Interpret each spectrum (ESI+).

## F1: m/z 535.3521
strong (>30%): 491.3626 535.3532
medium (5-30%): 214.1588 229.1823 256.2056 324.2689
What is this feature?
Unassigned. Eluted at 7.7 min.

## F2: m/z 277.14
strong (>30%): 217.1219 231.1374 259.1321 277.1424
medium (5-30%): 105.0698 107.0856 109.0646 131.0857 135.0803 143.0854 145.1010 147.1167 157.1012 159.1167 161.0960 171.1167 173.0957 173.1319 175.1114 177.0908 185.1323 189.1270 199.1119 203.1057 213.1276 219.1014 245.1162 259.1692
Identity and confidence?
Low-mass fragments fit 147.1167 C11H15+, 135.0803 C9H11O+, 109.0646 C7H9O+, 107.0856 C8H11+, 105.0698 C8H9+. Eluted at 7.8 min.

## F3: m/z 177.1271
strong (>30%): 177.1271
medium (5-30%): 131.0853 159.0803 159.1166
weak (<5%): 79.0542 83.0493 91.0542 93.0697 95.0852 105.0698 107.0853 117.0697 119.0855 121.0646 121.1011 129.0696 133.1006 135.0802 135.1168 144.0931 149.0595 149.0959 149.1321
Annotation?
Low-mass fragments fit 159.1166 C12H15+, 149.0959 C10H13O+, 135.1168 C10H15+, 135.0802 C9H11O+, 131.0853 C10H11+, 121.1011 C9H13+, 121.0646 C8H9O+, 119.0855 C9H11+, 117.0697 C9H9+, 107.0853 C8H11+, 105.0698 C8H9+, 95.0852 C7H11+, 93.0697 C7H9+, 91.0542 C7H7+, 83.0493 C5H7O+, 79.0542 C6H7+. Eluted at 7.8 min.

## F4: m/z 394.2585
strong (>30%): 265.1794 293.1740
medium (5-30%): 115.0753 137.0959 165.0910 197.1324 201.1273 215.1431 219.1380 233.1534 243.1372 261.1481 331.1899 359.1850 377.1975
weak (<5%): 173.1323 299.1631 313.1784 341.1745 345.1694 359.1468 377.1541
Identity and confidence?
Low-mass fragments fit 165.0910 C10H13O2+, 137.0959 C9H13O+, 115.0753 C6H11O2+. Eluted at 7.8 min.

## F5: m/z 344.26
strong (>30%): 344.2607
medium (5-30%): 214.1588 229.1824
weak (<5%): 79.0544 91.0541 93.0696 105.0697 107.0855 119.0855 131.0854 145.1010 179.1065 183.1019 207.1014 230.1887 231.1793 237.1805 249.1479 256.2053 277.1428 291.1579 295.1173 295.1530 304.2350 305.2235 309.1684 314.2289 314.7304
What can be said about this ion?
Low-mass fragments fit 131.0854 C10H11+, 119.0855 C9H11+, 107.0855 C8H11+, 105.0697 C8H9+, 93.0696 C7H9+, 91.0541 C7H7+, 79.0544 C6H7+. Eluted at 7.9 min.

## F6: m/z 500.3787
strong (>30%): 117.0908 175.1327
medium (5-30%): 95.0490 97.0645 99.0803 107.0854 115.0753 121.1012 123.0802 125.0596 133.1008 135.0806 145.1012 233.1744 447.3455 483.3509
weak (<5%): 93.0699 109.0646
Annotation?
Low-mass fragments fit 135.0806 C9H11O+, 125.0596 C7H9O2+, 123.0802 C8H11O+, 121.1012 C9H13+, 117.0908 C6H13O2+, 115.0753 C6H11O2+, 107.0854 C8H11+, 99.0803 C6H11O+, 97.0645 C6H9O+, 95.0490 C6H7O+. Eluted at 7.7 min.

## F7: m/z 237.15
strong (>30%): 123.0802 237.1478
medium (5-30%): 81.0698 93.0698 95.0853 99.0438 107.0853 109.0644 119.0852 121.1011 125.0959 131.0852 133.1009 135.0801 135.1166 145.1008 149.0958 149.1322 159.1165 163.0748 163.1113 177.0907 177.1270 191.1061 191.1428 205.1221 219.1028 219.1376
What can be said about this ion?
Low-mass fragments fit 163.1113 C11H15O+, 159.1165 C12H15+, 149.1322 C11H17+, 149.0958 C10H13O+, 135.1166 C10H15+, 135.0801 C9H11O+, 131.0852 C10H11+, 125.0959 C8H13O+, 123.0802 C8H11O+, 121.1011 C9H13+, 119.0852 C9H11+, 109.0644 C7H9O+, 107.0853 C8H11+, 99.0438 C5H7O2+, 95.0853 C7H11+, 93.0698 C7H9+, 81.0698 C6H9+. Eluted at 7.5 min.

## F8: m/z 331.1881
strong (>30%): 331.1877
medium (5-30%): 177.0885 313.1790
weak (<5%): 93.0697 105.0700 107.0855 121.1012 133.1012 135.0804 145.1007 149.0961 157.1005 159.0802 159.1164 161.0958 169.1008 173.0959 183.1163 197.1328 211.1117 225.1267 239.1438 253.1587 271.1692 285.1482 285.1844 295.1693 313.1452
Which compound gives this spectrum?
Low-mass fragments fit 169.1008 C13H13+, 159.1164 C12H15+, 157.1005 C12H13+, 149.0961 C10H13O+, 135.0804 C9H11O+, 121.1012 C9H13+, 107.0855 C8H11+, 105.0700 C8H9+, 93.0697 C7H9+. Eluted at 7.8 min.

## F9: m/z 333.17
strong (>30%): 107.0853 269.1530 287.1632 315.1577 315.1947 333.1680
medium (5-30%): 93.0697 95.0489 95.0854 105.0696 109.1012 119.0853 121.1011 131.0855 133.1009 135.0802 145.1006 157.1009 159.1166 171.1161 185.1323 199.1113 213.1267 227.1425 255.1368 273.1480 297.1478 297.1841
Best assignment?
Low-mass fragments fit 171.1161 C13H15+, 159.1166 C12H15+, 157.1009 C12H13+, 135.0802 C9H11O+, 131.0855 C10H11+, 121.1011 C9H13+, 119.0853 C9H11+, 109.1012 C8H13+, 107.0853 C8H11+, 105.0696 C8H9+, 95.0854 C7H11+, 95.0489 C6H7O+, 93.0697 C7H9+. Eluted at 7.6 min.

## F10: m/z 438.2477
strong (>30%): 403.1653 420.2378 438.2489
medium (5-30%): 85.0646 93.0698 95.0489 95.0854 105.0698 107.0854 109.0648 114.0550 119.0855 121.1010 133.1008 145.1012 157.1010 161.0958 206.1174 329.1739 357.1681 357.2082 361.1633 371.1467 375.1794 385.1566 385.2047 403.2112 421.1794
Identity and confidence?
Low-mass fragments fit 157.1010 C12H13+, 121.1010 C9H13+, 119.0855 C9H11+, 114.0550 C5H8NO2+, 109.0648 C7H9O+, 107.0854 C8H11+, 105.0698 C8H9+, 95.0854 C7H11+, 95.0489 C6H7O+, 93.0698 C7H9+, 85.0646 C5H9O+. Eluted at 7.6 min.

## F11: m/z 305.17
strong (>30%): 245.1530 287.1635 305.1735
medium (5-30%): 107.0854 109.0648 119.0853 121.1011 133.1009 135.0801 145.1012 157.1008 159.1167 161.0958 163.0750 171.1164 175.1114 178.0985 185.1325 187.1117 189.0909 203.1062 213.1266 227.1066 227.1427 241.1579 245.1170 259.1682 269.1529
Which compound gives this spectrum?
Low-mass fragments fit 159.1167 C12H15+, 135.0801 C9H11O+, 121.1011 C9H13+, 109.0648 C7H9O+, 107.0854 C8H11+. Eluted at 7.9 min.

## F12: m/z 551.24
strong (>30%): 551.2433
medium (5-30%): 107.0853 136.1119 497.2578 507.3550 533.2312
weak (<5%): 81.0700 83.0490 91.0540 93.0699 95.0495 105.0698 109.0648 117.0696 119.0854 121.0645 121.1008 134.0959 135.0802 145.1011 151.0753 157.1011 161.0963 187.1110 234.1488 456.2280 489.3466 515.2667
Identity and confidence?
Low-mass fragments fit 157.1011 C12H13+, 151.0753 C9H11O2+, 136.1119 C9H14N+, 135.0802 C9H11O+, 134.0959 C9H12N+, 121.1008 C9H13+, 121.0645 C8H9O+, 119.0854 C9H11+, 117.0696 C9H9+, 109.0648 C7H9O+, 107.0853 C8H11+, 105.0698 C8H9+, 95.0495 C6H7O+, 93.0699 C7H9+, 91.0540 C7H7+, 83.0490 C5H7O+, 81.0700 C6H9+. Eluted at 7.6 min.

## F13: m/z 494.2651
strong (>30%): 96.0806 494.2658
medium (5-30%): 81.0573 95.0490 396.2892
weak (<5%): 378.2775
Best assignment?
Low-mass fragments fit 96.0806 C6H10N+, 95.0490 C6H7O+. Eluted at 7.7 min.

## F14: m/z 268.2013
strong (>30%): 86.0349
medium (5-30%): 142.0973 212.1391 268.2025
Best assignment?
Low-mass fragments fit 142.0973 C6H12N3O+. Eluted at 7.8 min.

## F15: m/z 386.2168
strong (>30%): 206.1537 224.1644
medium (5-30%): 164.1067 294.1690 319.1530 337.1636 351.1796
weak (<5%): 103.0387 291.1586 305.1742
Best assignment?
Low-mass fragments fit 164.1067 C10H14NO+. Eluted at 7.8 min.

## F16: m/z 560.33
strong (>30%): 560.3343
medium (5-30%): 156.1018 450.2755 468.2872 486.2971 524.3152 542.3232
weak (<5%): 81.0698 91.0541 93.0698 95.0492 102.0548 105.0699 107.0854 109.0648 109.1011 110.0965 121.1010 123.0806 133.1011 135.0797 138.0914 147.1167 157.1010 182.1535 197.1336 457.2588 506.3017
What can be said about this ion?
Low-mass fragments fit 157.1010 C12H13+, 156.1018 C8H14NO2+, 147.1167 C11H15+, 138.0914 C8H12NO+, 123.0806 C8H11O+, 121.1010 C9H13+, 110.0965 C7H12N+, 109.1011 C8H13+, 109.0648 C7H9O+, 107.0854 C8H11+, 105.0699 C8H9+, 102.0548 C4H8NO2+, 95.0492 C6H7O+, 93.0698 C7H9+, 91.0541 C7H7+, 81.0698 C6H9+. Eluted at 7.8 min.

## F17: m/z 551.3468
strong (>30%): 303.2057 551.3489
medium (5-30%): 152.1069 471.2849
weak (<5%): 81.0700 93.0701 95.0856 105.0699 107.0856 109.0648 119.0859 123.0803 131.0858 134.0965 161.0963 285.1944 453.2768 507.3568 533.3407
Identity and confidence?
Low-mass fragments fit 152.1069 C9H14NO+, 134.0965 C9H12N+, 131.0858 C10H11+, 123.0803 C8H11O+, 119.0859 C9H11+, 109.0648 C7H9O+, 107.0856 C8H11+, 105.0699 C8H9+, 95.0856 C7H11+, 93.0701 C7H9+, 81.0700 C6H9+. Eluted at 7.5 min.

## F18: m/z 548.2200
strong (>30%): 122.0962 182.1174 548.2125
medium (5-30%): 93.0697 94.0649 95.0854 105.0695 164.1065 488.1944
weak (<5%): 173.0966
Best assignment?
Low-mass fragments fit 164.1065 C10H14NO+, 122.0962 C8H12N+, 105.0695 C8H9+, 95.0854 C7H11+, 94.0649 C6H8N+, 93.0697 C7H9+. Eluted at 7.9 min.

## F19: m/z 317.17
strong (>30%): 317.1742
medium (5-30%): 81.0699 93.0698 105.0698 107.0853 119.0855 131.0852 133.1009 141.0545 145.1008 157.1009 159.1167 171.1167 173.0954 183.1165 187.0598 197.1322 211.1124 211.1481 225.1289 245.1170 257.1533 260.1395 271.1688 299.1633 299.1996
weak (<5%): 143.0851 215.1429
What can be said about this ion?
Low-mass fragments fit 171.1167 C13H15+, 159.1167 C12H15+, 141.0545 C7H9O3+, 131.0852 C10H11+, 119.0855 C9H11+, 107.0853 C8H11+, 105.0698 C8H9+, 93.0698 C7H9+, 81.0699 C6H9+. Eluted at 7.6 min.
